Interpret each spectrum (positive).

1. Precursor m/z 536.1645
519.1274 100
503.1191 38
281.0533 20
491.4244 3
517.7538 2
Likely siloxane background ion. A better scan would help confirm this. (p = 0.93). RT 26.6 min.

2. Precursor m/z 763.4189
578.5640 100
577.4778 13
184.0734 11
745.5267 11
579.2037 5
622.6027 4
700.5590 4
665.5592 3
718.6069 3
Ion formula probably C39H64NaO13+. A better scan would help confirm this. Some main peaks are unassigned, so the spectrum may be mixed. RT 26.7 min.

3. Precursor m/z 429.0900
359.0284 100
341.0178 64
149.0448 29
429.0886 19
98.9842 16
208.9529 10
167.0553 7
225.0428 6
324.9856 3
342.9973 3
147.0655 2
Likely siloxane background ion. (p = 0.95). RT 26.9 min.

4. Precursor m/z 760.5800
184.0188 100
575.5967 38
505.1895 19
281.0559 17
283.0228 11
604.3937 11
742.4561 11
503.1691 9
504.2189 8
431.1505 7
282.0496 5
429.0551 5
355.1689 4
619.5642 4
Ion formula probably C42H83NO8P+. A better scan would help confirm this. Some main peaks are unassigned, so the spectrum may be mixed. RT 27.0 min.

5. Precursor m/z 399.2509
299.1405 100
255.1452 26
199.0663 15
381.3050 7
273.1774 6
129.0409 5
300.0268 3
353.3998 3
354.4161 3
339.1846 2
Ion formula probably C18H40O7P+. A better scan would help confirm this. Some main peaks are unassigned, so the spectrum may be mixed. RT 27.0 min.

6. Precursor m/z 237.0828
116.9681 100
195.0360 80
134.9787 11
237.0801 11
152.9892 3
Reads as calcium adduct ion (CaC8H21O3S+). (p = 0.93). RT 27.2 min.

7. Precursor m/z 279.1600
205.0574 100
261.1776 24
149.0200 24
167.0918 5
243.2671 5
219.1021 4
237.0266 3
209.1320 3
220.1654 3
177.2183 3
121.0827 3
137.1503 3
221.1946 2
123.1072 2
Ion formula probably C16H23O4+. A better scan would help confirm this. Some main peaks are unassigned, so the spectrum may be mixed. RT 27.4 min.

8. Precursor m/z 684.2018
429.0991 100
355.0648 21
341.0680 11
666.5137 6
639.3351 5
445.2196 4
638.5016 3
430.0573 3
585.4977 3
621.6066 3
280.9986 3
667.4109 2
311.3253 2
Likely siloxane background ion. A better scan would help confirm this. (p = 0.93). RT 27.5 min.

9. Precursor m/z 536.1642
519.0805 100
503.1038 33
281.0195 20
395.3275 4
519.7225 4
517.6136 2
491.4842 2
Likely siloxane background ion. A better scan would help confirm this. (p = 0.93). RT 27.6 min.

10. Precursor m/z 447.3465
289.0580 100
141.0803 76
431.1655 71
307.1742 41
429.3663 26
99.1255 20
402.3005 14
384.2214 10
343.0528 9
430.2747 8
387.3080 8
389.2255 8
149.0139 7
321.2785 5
Ion formula probably C28H47O4+. This ion alone may not settle the call. Some main peaks are unassigned, so the spectrum may be mixed. RT 27.7 min.

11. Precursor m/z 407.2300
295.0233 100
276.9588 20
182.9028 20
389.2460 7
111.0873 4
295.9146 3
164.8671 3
Ion formula probably C20H39O4S2+. A better scan would help confirm this. Some main peaks are unassigned, so the spectrum may be mixed. RT 27.7 min.

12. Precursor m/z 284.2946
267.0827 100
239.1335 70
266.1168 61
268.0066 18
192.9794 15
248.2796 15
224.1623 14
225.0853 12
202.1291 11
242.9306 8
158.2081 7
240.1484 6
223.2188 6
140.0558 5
Ion formula probably C18H38NO+. Some main peaks are unassigned, so the spectrum may be mixed. RT 27.8 min.

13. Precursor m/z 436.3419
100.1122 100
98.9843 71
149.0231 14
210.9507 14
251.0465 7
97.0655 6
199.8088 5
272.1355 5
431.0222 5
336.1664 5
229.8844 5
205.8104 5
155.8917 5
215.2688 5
Small ions: 100.1122 C6H14N+, 97.0655 C6H9O+. RT 28.0 min.

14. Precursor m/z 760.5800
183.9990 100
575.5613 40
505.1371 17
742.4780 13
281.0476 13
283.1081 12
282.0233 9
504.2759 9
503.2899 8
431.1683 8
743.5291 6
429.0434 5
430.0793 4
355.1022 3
Ion formula probably C42H83NO8P+. A better scan would help confirm this. RT 28.0 min.

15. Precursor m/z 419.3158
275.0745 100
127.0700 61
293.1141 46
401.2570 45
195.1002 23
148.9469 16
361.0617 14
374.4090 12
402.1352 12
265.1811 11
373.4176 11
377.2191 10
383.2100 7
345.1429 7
Ion formula probably C26H43O4+. A better scan would help confirm this. Some main peaks are unassigned, so the spectrum may be mixed. RT 28.1 min.

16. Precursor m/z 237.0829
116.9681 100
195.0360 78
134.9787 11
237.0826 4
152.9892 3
Reads as calcium adduct ion (CaC8H21O3S+). (p = 0.93). RT 28.3 min.

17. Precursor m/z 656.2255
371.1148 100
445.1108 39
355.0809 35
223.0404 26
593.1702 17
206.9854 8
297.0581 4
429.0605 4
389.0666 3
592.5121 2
Likely siloxane background ion. A better scan would help confirm this. (p = 0.93). RT 28.4 min.

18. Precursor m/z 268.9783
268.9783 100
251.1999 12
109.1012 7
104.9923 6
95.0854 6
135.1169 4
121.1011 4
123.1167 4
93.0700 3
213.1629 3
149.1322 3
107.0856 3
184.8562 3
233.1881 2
Unassigned. RT 28.5 min.

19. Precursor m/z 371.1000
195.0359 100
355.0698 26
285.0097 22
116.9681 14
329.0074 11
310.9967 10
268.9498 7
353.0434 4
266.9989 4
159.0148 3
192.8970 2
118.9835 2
Likely siloxane background ion. A better scan would help confirm this. (p = 0.93). RT 28.6 min.

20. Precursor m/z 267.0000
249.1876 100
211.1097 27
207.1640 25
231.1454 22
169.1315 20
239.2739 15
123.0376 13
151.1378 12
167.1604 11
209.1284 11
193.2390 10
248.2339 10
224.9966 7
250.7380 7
Likely inorganic or metal-containing ion. A better scan would help confirm this. (p = 0.76). RT 28.7 min.

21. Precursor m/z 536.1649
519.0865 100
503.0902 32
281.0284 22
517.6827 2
Likely siloxane background ion. A better scan would help confirm this. (p = 0.93). RT 28.9 min.

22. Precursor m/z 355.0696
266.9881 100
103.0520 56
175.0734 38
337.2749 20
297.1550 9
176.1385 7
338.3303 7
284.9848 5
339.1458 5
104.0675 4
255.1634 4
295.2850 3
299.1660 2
Likely siloxane background ion. A better scan would help confirm this. (p = 0.93). RT 28.9 min.

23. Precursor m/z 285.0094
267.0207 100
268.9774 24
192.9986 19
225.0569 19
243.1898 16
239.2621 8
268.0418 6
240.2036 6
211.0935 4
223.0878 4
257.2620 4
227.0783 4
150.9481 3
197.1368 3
Likely inorganic or metal-containing ion. A better scan would help confirm this. (p = 0.78). RT 28.9 min.

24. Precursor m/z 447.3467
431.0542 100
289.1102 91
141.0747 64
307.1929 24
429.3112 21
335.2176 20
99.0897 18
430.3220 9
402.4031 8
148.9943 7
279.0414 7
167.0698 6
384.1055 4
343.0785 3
Ion formula probably C28H47O4+. A better scan would help confirm this. Some main peaks are unassigned, so the spectrum may be mixed. RT 29.1 min.

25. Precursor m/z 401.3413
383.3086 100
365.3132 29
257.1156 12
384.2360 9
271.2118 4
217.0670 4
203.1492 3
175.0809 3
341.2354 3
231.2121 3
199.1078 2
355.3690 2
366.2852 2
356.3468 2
Ion formula probably C27H45O2+. A better scan would help confirm this. Some main peaks are unassigned, so the spectrum may be mixed. RT 29.2 min.

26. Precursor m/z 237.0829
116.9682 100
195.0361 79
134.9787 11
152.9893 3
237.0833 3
Reads as calcium adduct ion (CaC8H21O3S+). (p = 0.93). RT 29.4 min.

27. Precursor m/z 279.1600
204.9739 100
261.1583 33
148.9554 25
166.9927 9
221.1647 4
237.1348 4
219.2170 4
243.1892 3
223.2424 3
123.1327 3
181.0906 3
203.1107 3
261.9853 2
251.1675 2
Ion formula probably C16H23O4+. A better scan would help confirm this. Some main peaks are unassigned, so the spectrum may be mixed. RT 29.6 min.

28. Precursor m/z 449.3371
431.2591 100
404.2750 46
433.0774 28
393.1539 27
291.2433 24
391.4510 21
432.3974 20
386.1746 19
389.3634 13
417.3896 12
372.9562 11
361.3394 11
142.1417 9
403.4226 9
Ion formula probably C26H45N2O4+. A better scan would help confirm this. Some main peaks are unassigned, so the spectrum may be mixed. RT 29.8 min.

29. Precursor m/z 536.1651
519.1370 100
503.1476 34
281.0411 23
Likely siloxane background ion. A better scan would help confirm this. (p = 0.93). RT 29.8 min.

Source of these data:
Source: Mus musculus
MS platform: LTQ Orbitrap Velos
Run details: method: lipidomics LC-MS/MS positive mode, LTQ Orbitrap Velos; material: lung; time: 1 days
Data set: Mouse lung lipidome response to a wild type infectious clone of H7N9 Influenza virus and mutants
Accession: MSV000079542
